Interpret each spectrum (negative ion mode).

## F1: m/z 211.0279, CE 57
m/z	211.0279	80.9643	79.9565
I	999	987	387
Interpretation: Likely formula C6H12O6S ([M-H]-, ion C6H11O6S-). Confidence 0.72. Retention 146 s.
Peak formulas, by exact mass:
80.9643 = HO3S-
211.0279 = precursor

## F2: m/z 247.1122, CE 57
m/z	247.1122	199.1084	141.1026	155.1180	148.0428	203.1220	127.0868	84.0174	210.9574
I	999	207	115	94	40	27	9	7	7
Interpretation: [M-H]- of C10H20N2O3S; probably CSCCC(NC(=O)C(N)C(C)C)C(=O)O or a near isomer. Class: Carboxylic acids and derivatives. Confidence 0.84. Retention 143 s.
Chance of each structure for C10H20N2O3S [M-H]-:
CSCCC(NC(=O)C(N)C(C)C)C(=O)O 84%
other 16%
Peak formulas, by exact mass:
127.0868 = C6H11N2O-
141.1026 = C7H13N2O-
148.0428 = C5H10NO2S-
155.1180 = C8H15N2O-
199.1084 = C9H15N2O3-
203.1220 = C9H19N2OS-
247.1122 = precursor

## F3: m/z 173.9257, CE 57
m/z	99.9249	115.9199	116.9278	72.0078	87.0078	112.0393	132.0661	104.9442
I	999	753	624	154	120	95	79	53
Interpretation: Likely metal adduct ion. Confidence 0.86. Retention 148 s.

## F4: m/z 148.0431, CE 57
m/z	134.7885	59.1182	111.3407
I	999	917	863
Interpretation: Tentative composition C5H10NO2S-. A better scan would help confirm this. Much of the strong signal is not assigned to this ion. Retention 146 s.

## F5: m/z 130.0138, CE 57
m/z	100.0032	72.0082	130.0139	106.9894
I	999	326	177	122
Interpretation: Likely formula C4H5NO4 ([M-H]-, ion C4H4NO4-). Confidence 0.84. The spectrum may be mixed. Retention 145 s.
Peak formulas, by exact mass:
72.0082 = C2H2NO2-
100.0032 = C3H2NO3-
130.0139 = precursor

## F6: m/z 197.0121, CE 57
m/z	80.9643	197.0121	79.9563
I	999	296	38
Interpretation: Likely formula C5H10O6S ([M-H]-, ion C5H9O6S-). Confidence 0.88. Retention 148 s.
Peak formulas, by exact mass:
80.9643 = HO3S-
197.0121 = precursor

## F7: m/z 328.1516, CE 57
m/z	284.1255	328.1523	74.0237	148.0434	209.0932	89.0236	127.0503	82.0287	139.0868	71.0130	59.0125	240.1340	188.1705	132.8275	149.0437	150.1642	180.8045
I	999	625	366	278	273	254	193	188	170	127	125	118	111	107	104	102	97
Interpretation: Likely metal adduct ion. Confidence 0.56. Retention 146 s.

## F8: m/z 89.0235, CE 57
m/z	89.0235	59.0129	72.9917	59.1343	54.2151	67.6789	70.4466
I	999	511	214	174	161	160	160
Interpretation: Tentatively Glyceraldehyde, O=CC(O)CO (C3H6O3, [M-H]-). A better scan would help confirm this. Confidence 0.56. Retention 149 s.
Chance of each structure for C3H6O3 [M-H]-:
Glyceraldehyde, O=CC(O)CO 56%
3-hydroxypropionic acid, O=C(O)CCO 3%
other 41%
Peak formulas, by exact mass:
59.0129 = C2H3O2-
72.9917 = C2HO3-
89.0235 = precursor

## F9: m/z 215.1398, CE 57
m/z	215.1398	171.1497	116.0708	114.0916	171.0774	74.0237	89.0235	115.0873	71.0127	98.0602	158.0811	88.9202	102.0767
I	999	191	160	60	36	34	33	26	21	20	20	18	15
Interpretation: [M-H]- of C10H20N2O3; a weak lead is Valylvaline, CC(C)C(N)C(=O)NC(C(=O)O)C(C)C or something close to it. Class: Carboxylic acids and derivatives. Confidence 0.54. The spectrum may be mixed. Retention 144 s.
Chance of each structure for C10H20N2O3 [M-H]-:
Valylvaline, CC(C)C(N)C(=O)NC(C(=O)O)C(C)C 54%
2-(5-aminopentanoylamino)-3-methylbutanoic acid, CC(C)C(NC(=O)CCCCN)C(=O)O 8%
3-methyl-2-[[2-(propan-2-ylamino)acetyl]amino]butanoic acid, CC(C)NCC(=O)NC(C(=O)O)C(C)C 3%
other 35%
Peak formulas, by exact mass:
71.0127 = C3H3O2-
74.0237 = C2H4NO2-
89.0235 = C3H5O3-
98.0602 = C5H8NO-
114.0916 = C6H12NO-
115.0873 = C5H11N2O-
116.0708 = C5H10NO2-
158.0811 = C7H12NO3-
171.0774 = C7H11N2O3-
171.1497 = C9H19N2O-
215.1398 = precursor

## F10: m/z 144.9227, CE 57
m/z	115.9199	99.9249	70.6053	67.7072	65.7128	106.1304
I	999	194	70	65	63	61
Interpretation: Probably not a sample metabolite as such: iron adduct ion, FeC2HO4-. A better scan would help confirm this. Confidence 0.91. Retention 148 s.

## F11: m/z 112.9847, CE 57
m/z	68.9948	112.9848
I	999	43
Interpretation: Likely Trifluoroacetic acid, O=C(O)C(F)(F)F (C2HF3O2, [M-H]-). Class: Carboxylic acids and derivatives. Confidence 0.82. Retention 147 s.
Chance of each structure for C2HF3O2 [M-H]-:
Trifluoroacetic acid, O=C(O)C(F)(F)F 82%
other 18%
Peak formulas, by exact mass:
68.9948 = CF3-
112.9848 = precursor

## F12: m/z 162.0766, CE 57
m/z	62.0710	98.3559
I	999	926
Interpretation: Tentative composition C6H12NO4-. This ion alone may not settle the call. Much of the strong signal is not assigned to this ion. Retention 144 s.

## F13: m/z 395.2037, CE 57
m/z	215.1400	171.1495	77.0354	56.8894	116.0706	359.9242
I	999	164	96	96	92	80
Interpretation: Mass differences fit C6H12O6 to 215.1400. Ranked ion formulas (unconfirmed): C16H31N2O9- 0.20. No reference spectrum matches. Retention 145 s.

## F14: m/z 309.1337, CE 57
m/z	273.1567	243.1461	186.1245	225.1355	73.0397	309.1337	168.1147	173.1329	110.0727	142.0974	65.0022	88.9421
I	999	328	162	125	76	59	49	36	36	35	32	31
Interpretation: Likely formula C11H22N4O4 ([M+Cl]-, ion C11H22ClN4O4-). Confidence 0.71. Retention 143 s.
Chance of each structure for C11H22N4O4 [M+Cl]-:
CC(C)CC(NC(=O)C(N)CO)C(=O)NCC(N)=O 15%
CCC(C)C(NC(=O)C(N)CO)C(=O)NCC(N)=O (in silico) 6%
other 79%
Peak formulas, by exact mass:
73.0397 = C2H5N2O-
186.1245 = C8H16N3O2-
243.1461 = C10H19N4O3-
273.1567 = C11H21N4O4-
309.1337 = precursor

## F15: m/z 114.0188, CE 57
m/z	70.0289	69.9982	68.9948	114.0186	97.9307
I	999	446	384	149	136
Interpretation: Likely formula C4H5NO3 ([M-H]-, ion C4H4NO3-). Confidence 0.81. Retention 147 s.
Chance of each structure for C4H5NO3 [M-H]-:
Maleamic acid, NC(=O)C=CC(=O)O 37%
4-hydroxyiminobut-2-enoic acid, O=C(O)C=CC=NO 5%
4-oxoazetidine-2-carboxylic acid, O=C1CC(C(=O)O)N1 5%
other 53%
Peak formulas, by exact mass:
70.0289 = C3H4NO-
114.0186 = precursor

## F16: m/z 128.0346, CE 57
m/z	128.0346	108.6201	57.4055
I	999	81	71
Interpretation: Ion formula C5H6NO3-; adduct and structure open. A better scan would help confirm this. Retention 149 s.

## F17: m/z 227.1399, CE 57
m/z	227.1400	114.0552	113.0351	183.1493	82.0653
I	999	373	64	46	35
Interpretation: Likely formula C11H20N2O3 ([M-H]-, ion C11H19N2O3-). Class: Carboxylic acids and derivatives. Confidence 0.90. Retention 144 s.
Chance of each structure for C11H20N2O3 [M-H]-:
Leucylproline, CC(C)CC(N)C(=O)N1CCCC1C(=O)O 7%
H-Ile-Pro-OH, CCC(C)C(N)C(=O)N1CCCC1C(=O)O 5%
other 88%
Peak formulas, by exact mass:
82.0653 = C5H8N-
113.0351 = C4H5N2O2-
114.0552 = C5H8NO2-
183.1493 = C10H19N2O-
227.1400 = precursor

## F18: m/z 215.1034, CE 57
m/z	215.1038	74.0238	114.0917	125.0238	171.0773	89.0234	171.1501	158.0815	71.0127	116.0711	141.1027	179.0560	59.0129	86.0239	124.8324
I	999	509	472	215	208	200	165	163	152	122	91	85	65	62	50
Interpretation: Likely formula C9H16N2O4 ([M-H]-, ion C9H15N2O4-). Class: Carboxylic acids and derivatives. Confidence 0.88. The spectrum may be mixed. Retention 144 s.
Peak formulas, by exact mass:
59.0129 = C2H3O2-
71.0127 = C3H3O2-
74.0238 = C2H4NO2-
86.0239 = C3H4NO2-
89.0234 = C3H5O3-
114.0917 = C6H12NO-
116.0711 = C5H10NO2-
125.0238 = C6H5O3-
141.1027 = C7H13N2O-
158.0815 = C7H12NO3-
171.0773 = C7H11N2O3-
215.1038 = precursor

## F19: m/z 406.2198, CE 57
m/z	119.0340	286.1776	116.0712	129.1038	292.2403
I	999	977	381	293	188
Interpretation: Tentative composition C15H37NO9P-. A better scan would help confirm this. Confidence 0.79. Retention 145 s.
Peak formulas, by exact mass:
116.0712 = C5H10NO2-
119.0340 = C4H7O4-
286.1776 = C11H29NO5P-

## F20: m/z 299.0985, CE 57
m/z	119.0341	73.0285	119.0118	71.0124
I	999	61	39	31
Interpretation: Tentative composition C10H19O10-. This ion alone may not settle the call. Confidence 0.71. Retention 148 s.
Peak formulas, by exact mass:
73.0285 = C3H5O2-
119.0341 = C4H7O4-

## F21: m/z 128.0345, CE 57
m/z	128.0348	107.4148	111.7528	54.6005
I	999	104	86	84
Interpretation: Tentative composition C5H6NO3-. A better scan would help confirm this. Retention 144 s.

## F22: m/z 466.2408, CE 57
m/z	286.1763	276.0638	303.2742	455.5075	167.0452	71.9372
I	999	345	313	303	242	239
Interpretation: Tentative composition C17H41NO11P-. This ion alone may not settle the call. Confidence 0.77. Retention 146 s.
Peak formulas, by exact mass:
167.0452 = C5H12O4P-
286.1763 = C11H29NO5P-

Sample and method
Instrument: Thermo Q Exactive HF hybrid Orbitrap
Dose: 20 µM
Medium: Brain Heart Infusion
Material: bacterial growth medium
Run type: medium control
This injection: factor: Homoharringtonine; sample source: bacterial growth media
Dataset: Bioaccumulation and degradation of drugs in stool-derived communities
